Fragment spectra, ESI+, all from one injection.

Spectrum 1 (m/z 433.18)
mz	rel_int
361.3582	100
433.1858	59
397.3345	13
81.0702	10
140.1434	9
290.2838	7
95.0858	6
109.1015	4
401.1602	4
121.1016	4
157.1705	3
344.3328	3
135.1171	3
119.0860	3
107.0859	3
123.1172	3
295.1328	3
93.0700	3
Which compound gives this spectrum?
Fragments with one fitting formula: 140.1434 C9H18N+, 95.0858 C7H11+, 81.0702 C6H9+. Eluted at 516 s.

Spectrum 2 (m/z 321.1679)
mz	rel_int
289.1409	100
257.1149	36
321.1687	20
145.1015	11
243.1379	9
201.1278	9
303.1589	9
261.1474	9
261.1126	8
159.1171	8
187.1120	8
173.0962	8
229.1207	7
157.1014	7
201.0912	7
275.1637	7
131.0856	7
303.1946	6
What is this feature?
Fragments with one fitting formula: 159.1171 C12H15+, 131.0856 C10H11+. Eluted at 517 s.

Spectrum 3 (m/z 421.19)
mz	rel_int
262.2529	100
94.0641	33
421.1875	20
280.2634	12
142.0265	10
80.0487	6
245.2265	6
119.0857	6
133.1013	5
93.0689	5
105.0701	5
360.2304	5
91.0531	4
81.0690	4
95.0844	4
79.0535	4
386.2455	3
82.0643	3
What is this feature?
Fragments with one fitting formula: 133.1013 C10H13+, 119.0857 C9H11+. Eluted at 520 s.

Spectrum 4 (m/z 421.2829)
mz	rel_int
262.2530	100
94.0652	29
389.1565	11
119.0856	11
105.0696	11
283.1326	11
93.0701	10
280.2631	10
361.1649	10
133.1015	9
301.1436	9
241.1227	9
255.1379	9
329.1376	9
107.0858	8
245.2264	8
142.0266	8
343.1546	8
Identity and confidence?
Fragments with one fitting formula: 133.1015 C10H13+, 119.0856 C9H11+, 107.0858 C8H11+, 105.0696 C8H9+, 94.0652 C6H8N+, 93.0701 C7H9+. Eluted at 522 s.

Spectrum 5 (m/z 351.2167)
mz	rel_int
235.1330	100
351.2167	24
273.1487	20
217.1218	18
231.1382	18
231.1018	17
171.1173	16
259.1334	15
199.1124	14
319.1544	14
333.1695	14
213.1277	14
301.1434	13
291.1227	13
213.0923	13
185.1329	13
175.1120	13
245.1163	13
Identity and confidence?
Fragments with one fitting formula: 171.1173 C13H15+. Eluted at 524 s.

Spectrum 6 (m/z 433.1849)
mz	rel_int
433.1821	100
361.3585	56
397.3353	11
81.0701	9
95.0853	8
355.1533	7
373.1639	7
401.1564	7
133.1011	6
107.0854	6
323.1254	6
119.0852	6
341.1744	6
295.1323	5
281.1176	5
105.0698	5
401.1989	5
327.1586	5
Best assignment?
Fragments with one fitting formula: 133.1011 C10H13+, 119.0852 C9H11+, 107.0854 C8H11+, 105.0698 C8H9+, 95.0853 C7H11+, 81.0701 C6H9+. Eluted at 526 s.

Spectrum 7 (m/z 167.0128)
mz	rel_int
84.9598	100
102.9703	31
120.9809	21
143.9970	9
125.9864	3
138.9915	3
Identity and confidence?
Likely inorganic or metal-containing ion. (p = 0.80). Eluted at 533 s.

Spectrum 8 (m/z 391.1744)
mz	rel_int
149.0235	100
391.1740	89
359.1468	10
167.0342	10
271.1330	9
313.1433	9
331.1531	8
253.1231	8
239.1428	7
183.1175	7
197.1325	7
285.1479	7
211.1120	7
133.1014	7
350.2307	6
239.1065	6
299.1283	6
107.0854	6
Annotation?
Fragments with one fitting formula: 133.1014 C10H13+, 107.0854 C8H11+. Eluted at 533 s.

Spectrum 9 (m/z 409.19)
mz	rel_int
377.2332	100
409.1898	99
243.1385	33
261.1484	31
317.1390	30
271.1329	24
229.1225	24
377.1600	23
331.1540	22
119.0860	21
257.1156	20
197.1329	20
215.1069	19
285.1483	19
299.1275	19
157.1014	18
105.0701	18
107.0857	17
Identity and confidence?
Fragments with one fitting formula: 119.0860 C9H11+, 107.0857 C8H11+, 105.0701 C8H9+. Eluted at 540 s.

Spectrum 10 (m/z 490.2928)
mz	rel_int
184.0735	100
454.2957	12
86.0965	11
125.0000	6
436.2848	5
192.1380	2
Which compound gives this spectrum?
Fragments with one fitting formula: 86.0965 C5H12N+. Eluted at 540 s.

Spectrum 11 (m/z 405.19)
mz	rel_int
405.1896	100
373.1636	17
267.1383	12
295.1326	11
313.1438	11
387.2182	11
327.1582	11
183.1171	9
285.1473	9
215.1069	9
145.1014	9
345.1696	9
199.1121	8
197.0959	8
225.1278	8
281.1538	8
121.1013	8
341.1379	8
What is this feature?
Fragments with one fitting formula: 121.1013 C9H13+. Eluted at 542 s.

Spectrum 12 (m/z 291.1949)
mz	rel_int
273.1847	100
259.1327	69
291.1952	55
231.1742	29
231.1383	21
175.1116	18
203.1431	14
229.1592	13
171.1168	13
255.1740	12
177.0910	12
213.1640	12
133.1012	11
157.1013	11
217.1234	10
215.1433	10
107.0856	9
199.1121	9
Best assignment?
Fragments with one fitting formula: 171.1168 C13H15+, 133.1012 C10H13+, 107.0856 C8H11+. Eluted at 544 s.

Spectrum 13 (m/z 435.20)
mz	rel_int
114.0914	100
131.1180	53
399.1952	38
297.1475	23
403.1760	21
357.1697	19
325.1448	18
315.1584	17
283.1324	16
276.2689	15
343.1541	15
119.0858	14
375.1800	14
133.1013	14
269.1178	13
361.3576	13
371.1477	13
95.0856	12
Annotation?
Fragments with one fitting formula: 133.1013 C10H13+, 119.0858 C9H11+, 95.0856 C7H11+. Eluted at 545 s.

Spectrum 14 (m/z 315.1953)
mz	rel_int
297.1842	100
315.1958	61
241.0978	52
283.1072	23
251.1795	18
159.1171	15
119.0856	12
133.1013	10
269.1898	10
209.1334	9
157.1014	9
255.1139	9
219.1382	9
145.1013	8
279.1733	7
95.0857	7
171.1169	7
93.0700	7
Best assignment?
Fragments with one fitting formula: 171.1169 C13H15+, 159.1171 C12H15+, 133.1013 C10H13+, 119.0856 C9H11+, 95.0857 C7H11+, 93.0700 C7H9+. Eluted at 545 s.

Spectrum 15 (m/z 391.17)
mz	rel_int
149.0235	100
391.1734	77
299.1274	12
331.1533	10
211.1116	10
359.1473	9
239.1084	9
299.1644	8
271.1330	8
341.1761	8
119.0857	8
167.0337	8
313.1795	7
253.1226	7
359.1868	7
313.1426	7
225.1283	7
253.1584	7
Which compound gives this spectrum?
Fragments with one fitting formula: 119.0857 C9H11+. Eluted at 546 s.

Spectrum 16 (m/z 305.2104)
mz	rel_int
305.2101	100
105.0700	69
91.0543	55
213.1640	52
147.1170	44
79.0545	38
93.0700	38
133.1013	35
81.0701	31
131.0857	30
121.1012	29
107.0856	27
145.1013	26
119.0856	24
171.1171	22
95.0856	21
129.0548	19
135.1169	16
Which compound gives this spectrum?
Fragments with one fitting formula: 171.1171 C13H15+, 147.1170 C11H15+, 135.1169 C10H15+, 133.1013 C10H13+, 131.0857 C10H11+, 121.1012 C9H13+, 119.0856 C9H11+, 107.0856 C8H11+, 105.0700 C8H9+, 95.0856 C7H11+, 93.0700 C7H9+, 91.0543 C7H7+, 81.0701 C6H9+, 79.0545 C6H7+. Often a marker: 91.0543 (benzyl or tropylium); isomers are possible. Eluted at 548 s.

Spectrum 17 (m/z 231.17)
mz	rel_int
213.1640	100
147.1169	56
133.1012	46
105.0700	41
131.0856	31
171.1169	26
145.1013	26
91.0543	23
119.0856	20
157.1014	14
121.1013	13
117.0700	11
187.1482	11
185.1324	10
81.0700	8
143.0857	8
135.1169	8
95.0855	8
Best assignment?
Fragments with one fitting formula: 135.1169 C10H15+, 95.0855 C7H11+, 81.0700 C6H9+. Eluted at 548 s.

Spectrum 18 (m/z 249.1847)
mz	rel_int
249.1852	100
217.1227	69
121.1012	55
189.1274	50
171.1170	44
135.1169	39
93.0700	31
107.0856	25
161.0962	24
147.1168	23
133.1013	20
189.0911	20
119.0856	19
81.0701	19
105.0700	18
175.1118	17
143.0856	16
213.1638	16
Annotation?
Fragments with one fitting formula: 147.1168 C11H15+, 135.1169 C10H15+, 133.1013 C10H13+, 121.1012 C9H13+, 119.0856 C9H11+, 107.0856 C8H11+, 105.0700 C8H9+, 93.0700 C7H9+, 81.0701 C6H9+. Eluted at 549 s.

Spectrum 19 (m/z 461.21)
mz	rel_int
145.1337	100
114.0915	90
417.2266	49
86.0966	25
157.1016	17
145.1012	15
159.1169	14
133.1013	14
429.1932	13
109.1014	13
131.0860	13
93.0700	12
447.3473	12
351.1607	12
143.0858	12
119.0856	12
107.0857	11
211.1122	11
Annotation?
Fragments with one fitting formula: 159.1169 C12H15+, 143.0858 C11H11+, 133.1013 C10H13+, 131.0860 C10H11+, 119.0856 C9H11+, 109.1014 C8H13+, 107.0857 C8H11+, 93.0700 C7H9+, 86.0966 C5H12N+. Often a marker: 86.0966 (leucine or isoleucine immonium); isomers are possible. Eluted at 549 s.

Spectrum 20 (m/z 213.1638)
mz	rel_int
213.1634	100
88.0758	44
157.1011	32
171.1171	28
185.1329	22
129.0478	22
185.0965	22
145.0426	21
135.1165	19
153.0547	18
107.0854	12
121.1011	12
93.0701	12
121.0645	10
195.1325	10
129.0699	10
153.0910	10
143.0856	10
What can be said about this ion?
Fragments with one fitting formula: 171.1171 C13H15+, 143.0856 C11H11+, 135.1165 C10H15+, 129.0699 C10H9+, 121.1011 C9H13+, 107.0854 C8H11+, 93.0701 C7H9+. Eluted at 551 s.

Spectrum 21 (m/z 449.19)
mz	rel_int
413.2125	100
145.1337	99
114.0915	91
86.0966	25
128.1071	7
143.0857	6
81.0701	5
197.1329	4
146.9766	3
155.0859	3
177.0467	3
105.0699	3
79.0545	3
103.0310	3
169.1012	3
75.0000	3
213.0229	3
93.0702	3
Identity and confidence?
Fragments with one fitting formula: 143.0857 C11H11+, 86.0966 C5H12N+, 81.0701 C6H9+. Often a marker: 86.0966 (leucine or isoleucine immonium); isomers are possible. Eluted at 553 s.

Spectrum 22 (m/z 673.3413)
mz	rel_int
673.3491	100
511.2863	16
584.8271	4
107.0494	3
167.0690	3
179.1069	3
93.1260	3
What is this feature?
Unassigned. Eluted at 558 s.

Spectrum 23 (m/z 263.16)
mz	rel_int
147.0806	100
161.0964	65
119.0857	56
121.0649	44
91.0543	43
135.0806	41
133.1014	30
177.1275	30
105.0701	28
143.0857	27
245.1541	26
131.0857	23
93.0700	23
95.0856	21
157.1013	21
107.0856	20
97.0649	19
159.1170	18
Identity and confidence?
Fragments with one fitting formula: 107.0856 C8H11+, 95.0856 C7H11+, 93.0700 C7H9+. Eluted at 559 s.

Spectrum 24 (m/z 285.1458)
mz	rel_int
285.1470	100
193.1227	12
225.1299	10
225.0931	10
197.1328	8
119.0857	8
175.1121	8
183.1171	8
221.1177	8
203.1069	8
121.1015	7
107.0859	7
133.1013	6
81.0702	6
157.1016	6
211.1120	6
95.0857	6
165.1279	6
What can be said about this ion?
Fragments with one fitting formula: 165.1279 C11H17O+, 133.1013 C10H13+, 121.1015 C9H13+, 119.0857 C9H11+, 107.0859 C8H11+, 95.0857 C7H11+, 81.0702 C6H9+. Eluted at 559 s.

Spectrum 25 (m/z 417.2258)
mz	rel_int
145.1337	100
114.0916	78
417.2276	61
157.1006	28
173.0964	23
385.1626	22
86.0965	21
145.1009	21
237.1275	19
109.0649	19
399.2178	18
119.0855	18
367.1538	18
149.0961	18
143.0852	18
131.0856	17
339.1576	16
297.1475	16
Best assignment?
Fragments with one fitting formula: 143.0852 C11H11+, 131.0856 C10H11+, 119.0855 C9H11+, 86.0965 C5H12N+. Often a marker: 86.0965 (leucine or isoleucine immonium); isomers are possible. Eluted at 559 s.

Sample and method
Source given for the study: environmental samples
Acquired on: Q Exactive
Study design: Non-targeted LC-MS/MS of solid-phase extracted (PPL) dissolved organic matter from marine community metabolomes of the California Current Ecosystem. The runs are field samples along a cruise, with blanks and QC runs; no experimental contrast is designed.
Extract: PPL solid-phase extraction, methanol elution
Material: seawater dissolved organic matter
Method: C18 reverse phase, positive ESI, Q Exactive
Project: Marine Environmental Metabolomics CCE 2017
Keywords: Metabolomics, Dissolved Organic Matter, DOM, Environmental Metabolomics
